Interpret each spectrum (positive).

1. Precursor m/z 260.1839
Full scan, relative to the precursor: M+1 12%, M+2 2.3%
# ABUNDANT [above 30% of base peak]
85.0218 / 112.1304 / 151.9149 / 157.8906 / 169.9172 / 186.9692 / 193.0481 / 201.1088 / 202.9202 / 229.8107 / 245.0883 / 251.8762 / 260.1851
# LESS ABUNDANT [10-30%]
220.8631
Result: Precursor loses C3H9N to 201.1088. No formula scored well. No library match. RT = 8.3 min Energy setting: 15.

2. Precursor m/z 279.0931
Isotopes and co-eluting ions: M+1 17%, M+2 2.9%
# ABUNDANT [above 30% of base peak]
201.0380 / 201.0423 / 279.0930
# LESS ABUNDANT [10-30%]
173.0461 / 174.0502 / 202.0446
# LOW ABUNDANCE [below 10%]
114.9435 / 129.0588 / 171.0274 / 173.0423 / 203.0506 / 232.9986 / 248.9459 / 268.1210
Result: The ion is C18H16OP+. A better scan would help confirm this. Some main peaks are unassigned, so the spectrum may be mixed. RT = 8.2 min Energy setting: 15.

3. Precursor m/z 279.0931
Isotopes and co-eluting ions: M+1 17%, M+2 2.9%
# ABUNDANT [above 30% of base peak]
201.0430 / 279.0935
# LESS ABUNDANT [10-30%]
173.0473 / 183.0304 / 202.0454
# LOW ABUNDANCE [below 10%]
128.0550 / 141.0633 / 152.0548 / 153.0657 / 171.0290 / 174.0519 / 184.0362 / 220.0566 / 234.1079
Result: The ion is C18H16OP+. A better scan would help confirm this. Some main peaks are unassigned, so the spectrum may be mixed. RT = 8.3 min Energy setting: 15.

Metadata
Instrument: Waters SYNAPT G2-S
